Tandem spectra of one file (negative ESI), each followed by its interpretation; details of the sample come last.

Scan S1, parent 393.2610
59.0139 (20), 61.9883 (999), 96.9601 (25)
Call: Candidate ion formulas, none certain: C18H37N2O7- (65% of fragment height). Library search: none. Collision energy 27.5.

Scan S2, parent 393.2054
78.9591 (414, O3P-), 96.9697 (44, H2O4P-), 152.9959 (999, C3H6O5P-), 171.0062 (31), 171.1026 (35), 311.2241 (40, C18H31O4- (loss of H3O3P)), 333.2058 (33), 393.2048 (367, precursor)
Call: A weak lead: LPA 15:1, C18H35O7P, [M-H]-. Collision energy 27.5.

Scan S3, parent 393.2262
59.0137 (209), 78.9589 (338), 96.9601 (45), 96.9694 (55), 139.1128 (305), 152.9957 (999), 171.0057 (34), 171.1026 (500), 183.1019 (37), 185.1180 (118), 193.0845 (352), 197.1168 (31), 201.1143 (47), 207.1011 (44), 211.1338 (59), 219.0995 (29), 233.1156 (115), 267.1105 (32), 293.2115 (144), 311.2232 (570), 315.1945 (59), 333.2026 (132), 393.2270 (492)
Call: Fragments with one fitting formula: 171.1026 C9H15O3-, 139.1128 C9H15O-, 59.0137 C2H3O2-. No formula scored well. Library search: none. Collision energy 27.5.

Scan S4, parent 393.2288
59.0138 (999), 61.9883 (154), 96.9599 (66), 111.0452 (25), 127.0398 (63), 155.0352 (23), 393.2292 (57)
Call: Fragments with one fitting formula: 59.0138 C2H3O2-. No formula scored well. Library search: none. Collision energy 27.5.

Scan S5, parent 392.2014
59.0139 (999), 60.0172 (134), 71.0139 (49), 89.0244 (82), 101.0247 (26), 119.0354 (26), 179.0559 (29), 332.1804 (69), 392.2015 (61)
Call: Fragments with one fitting formula: 89.0244 C3H5O3-, 59.0139 C2H3O2-. No formula scored well. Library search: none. Collision energy 27.5.

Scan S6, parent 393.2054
78.9590 (387, O3P-), 96.9697 (35), 152.9959 (999, C3H6O5P-), 239.2014 (21), 393.2041 (325, precursor)
Call: A weak lead: LPA 15:1, C18H35O7P, [M-H]-. Collision energy 27.5.

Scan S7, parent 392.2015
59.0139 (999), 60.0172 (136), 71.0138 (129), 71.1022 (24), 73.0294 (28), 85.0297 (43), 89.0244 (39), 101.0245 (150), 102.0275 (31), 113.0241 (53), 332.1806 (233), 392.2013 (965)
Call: Precursor loses C2H4O2 to 332.1806. Candidate ion formulas, none certain: C20H30N3O3S- (81% of fragment height). If right, neutral C20H31N3O3S, [M-H]-. Under C20H30N3O3S-: main product ions: 332.1806 C18H26N3OS-, 113.0241 C5H5O3-, 101.0245 C4H5O3-, 85.0297 C4H5O2-, 71.0138 C3H3O2-, 59.0139 C2H3O2-. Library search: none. Collision energy 27.5.

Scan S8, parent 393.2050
78.9590 (356, O3P-), 96.9696 (52, H2O4P-), 152.9958 (999, C3H6O5P-), 171.0062 (31), 239.2018 (29), 393.2046 (272, precursor)
Call: A weak lead: LPA 15:1, C18H35O7P, [M-H]-. Collision energy 27.5.

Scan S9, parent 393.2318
59.0138 (22), 79.9573 (187), 136.9914 (999, C3H5O4S-), 277.2172 (57, C18H29O2- (loss of CH8O4S))
Call: Best ion formula, uncertain: C19H37O6S-. Collision energy 27.5.
Structure candidates for C19H38O6S [M-H]-, most likely first: CCCCCCCCCCCCCCC1OC(O)C(OS(C)(=O)=O)C1O, p=19%; CCCCCCCCCCCC1(C)OCC(COCCCS(=O)(=O)O)O1, p=5%; 1-sulfooxypropan-2-yl hexadecanoate, CCCCCCCCCCCCCCCC(=O)OC(C)COS(=O)(=O)O, p=4%; not listed, p=72%

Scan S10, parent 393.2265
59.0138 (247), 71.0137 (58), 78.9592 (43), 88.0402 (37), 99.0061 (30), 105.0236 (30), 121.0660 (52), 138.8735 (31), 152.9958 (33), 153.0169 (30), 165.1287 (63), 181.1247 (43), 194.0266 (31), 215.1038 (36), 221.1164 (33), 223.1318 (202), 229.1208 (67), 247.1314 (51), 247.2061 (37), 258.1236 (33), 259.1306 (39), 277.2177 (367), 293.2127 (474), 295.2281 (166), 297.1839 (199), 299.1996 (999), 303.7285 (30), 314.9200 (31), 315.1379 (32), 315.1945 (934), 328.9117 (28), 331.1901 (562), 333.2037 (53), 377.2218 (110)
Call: Fragments with one fitting formula: 165.1287 C11H17O-, 121.0660 C8H9O-, 71.0137 C3H3O2-, 59.0138 C2H3O2-. No formula scored well. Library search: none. Collision energy 27.5.

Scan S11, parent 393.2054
78.9590 (417, O3P-), 96.9690 (37), 152.9958 (999, C3H6O5P-), 171.1030 (59, C9H15O3-), 207.0993 (39), 293.2109 (28), 311.2236 (98, C18H31O4- (loss of H3O3P)), 333.2047 (67), 393.2041 (352, precursor)
Call: A weak lead: LPA 15:1, C18H35O7P, [M-H]-. Collision energy 27.5.

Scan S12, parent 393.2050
59.0138 (51, C2H3O2-), 78.9590 (255, O3P-), 96.9698 (20), 152.9958 (999, C3H6O5P-), 171.0063 (24), 171.1024 (46, C9H15O3-), 193.0848 (40), 311.2228 (46, C18H31O4- (loss of H3O3P)), 393.2034 (191, precursor)
Call: A weak lead: LPA 15:1, C18H35O7P, [M-H]-. Collision energy 27.5.

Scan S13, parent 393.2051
59.0138 (28), 78.9590 (285, O3P-), 96.9600 (25), 96.9695 (40, H2O4P-), 152.9958 (999, C3H6O5P-), 171.0065 (26), 171.1021 (52, C9H15O3-), 193.0842 (25), 211.1341 (32), 233.1156 (62), 239.2030 (21), 293.2125 (21), 311.2231 (65, C18H31O4- (loss of H3O3P)), 333.2061 (32), 393.2030 (265, precursor)
Call: A weak lead: LPA 15:1, C18H35O7P, [M-H]-. Collision energy 27.5.

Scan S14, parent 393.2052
59.0139 (20), 78.9590 (257, O3P-), 96.9695 (45, H2O4P-), 150.9800 (21), 152.9959 (999, C3H6O5P-), 239.2018 (27), 311.2241 (28), 393.2035 (179, precursor)
Call: A weak lead: LPA 15:1, C18H35O7P, [M-H]-. Collision energy 27.5.

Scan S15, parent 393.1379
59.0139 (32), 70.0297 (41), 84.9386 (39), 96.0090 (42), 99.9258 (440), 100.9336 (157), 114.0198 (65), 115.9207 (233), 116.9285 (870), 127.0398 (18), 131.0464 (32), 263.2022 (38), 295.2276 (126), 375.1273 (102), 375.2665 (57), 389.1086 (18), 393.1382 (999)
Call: Precursor loses H2O to 375.1273. Fragments with one fitting formula: 114.0198 C4H4NO3-. No formula scored well. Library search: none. Collision energy 27.5.

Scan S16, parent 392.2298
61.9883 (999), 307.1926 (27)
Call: Candidate ion formulas, none certain: C18H34NO8- (69% of fragment height). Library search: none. Collision energy 27.5.

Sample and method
Species named by the depositors: Coptis chinensis
Instrument: Q Exactive
Dataset: Reference metabolome of Coptis chinensis, several tissues, redundant spectra removed
